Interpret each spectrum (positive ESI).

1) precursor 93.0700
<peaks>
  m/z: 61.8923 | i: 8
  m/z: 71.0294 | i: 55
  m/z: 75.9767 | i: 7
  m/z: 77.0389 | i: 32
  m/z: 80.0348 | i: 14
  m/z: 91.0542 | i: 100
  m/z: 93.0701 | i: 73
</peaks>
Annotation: Ion formula C7H9+; adduct and structure open. A better scan would help confirm this. tR 15.0 min.

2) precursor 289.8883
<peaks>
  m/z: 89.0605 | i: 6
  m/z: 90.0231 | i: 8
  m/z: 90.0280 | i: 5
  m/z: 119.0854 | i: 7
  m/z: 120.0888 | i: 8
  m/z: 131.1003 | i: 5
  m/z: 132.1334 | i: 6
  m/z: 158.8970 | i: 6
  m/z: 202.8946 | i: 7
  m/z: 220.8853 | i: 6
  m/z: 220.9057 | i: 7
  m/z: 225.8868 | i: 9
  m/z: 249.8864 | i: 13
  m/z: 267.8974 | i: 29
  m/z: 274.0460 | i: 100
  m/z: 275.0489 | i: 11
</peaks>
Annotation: Likely inorganic or metal-containing ion. A better scan would help confirm this. (p = 0.78). tR 15.0 min.

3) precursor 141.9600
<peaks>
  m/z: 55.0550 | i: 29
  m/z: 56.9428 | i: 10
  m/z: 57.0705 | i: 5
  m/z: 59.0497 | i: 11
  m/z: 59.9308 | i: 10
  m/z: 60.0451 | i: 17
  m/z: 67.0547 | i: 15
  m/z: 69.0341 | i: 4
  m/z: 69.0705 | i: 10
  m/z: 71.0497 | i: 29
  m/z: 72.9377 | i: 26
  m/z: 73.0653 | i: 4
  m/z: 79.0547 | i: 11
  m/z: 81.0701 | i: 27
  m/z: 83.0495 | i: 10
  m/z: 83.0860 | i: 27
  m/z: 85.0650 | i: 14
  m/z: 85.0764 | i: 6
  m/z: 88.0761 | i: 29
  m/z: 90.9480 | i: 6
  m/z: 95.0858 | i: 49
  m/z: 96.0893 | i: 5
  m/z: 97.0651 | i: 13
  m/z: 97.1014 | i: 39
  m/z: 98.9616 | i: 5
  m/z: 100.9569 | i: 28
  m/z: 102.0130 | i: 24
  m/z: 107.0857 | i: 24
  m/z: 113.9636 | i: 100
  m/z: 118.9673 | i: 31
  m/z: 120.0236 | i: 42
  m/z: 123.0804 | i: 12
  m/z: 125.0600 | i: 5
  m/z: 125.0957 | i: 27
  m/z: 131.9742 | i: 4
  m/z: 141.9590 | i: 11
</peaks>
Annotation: No formula scored well. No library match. tR 15.0 min.

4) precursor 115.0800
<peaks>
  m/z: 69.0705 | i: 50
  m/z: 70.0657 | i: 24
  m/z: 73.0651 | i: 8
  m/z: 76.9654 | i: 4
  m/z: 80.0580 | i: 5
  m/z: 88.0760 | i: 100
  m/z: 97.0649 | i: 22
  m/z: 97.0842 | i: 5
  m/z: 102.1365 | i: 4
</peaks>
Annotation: No formula scored well. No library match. tR 14.9 min.

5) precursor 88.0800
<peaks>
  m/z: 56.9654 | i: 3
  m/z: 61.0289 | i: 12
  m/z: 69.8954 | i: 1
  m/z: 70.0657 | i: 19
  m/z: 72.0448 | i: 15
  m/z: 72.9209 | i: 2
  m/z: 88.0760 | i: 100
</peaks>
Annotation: No formula scored well. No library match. tR 15.0 min.

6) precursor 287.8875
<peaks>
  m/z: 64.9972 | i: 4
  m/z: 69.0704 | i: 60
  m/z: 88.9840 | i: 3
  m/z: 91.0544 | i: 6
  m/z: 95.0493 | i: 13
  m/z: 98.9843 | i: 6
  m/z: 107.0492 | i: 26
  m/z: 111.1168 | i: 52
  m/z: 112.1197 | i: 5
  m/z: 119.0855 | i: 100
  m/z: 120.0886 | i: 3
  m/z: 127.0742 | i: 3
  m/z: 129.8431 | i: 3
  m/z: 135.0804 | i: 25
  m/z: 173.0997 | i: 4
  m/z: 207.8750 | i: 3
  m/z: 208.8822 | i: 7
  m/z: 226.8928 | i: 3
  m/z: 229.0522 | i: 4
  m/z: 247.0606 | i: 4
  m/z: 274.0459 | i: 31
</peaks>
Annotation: Fragments with one fitting formula: 69.0704 C5H9+. No formula scored well. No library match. tR 15.0 min.

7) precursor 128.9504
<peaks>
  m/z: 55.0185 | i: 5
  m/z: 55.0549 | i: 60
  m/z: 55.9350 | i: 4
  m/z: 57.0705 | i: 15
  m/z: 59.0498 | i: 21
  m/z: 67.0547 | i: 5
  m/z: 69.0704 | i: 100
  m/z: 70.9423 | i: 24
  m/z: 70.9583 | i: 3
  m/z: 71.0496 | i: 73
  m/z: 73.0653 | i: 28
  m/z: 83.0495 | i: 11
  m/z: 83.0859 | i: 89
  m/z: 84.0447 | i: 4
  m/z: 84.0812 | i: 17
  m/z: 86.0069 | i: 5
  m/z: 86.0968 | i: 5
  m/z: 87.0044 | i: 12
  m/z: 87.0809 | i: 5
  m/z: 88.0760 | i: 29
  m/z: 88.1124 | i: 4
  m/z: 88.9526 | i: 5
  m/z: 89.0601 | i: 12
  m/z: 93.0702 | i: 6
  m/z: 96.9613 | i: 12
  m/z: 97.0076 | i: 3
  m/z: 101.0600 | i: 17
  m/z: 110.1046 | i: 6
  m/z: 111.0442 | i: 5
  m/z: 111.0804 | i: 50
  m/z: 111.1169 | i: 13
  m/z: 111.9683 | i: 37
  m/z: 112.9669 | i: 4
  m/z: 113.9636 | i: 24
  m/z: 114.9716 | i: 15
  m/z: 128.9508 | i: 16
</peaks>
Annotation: No formula scored well. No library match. tR 15.0 min.

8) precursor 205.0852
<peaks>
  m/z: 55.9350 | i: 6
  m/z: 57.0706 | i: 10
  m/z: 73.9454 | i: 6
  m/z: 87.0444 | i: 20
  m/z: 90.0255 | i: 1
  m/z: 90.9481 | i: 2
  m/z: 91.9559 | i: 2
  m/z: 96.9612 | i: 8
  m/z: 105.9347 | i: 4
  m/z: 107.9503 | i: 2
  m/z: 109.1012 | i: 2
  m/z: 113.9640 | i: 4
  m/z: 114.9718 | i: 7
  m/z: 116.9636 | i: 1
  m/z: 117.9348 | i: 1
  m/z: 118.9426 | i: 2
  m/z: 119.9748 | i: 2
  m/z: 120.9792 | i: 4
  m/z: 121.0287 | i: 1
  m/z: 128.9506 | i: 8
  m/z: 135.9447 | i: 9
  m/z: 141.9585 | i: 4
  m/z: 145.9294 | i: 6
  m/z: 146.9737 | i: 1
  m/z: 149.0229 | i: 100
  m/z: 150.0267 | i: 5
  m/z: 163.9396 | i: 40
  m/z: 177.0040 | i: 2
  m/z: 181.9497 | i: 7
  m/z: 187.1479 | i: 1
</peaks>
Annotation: Tentatively Monobutyl phthalate, CCCCOC(=O)c1ccccc1C(=O)O or a related isomer (C12H14O4, [M+H-H2O]+). (p = 0.67). tR 15.0 min.
Fragment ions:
57.0706 = C4H9+
87.0444 = C4H7O2+
149.0229 = C8H5O3+
Structure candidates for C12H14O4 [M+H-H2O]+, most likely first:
Monobutyl phthalate, CCCCOC(=O)c1ccccc1C(=O)O (0.30)
other (0.70)

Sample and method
Listed for the study as a whole: Bacteria, Fungi
Mass spectrometer: Q Exactive Plus
Setting: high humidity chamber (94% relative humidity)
Material: building material coupon swab
Data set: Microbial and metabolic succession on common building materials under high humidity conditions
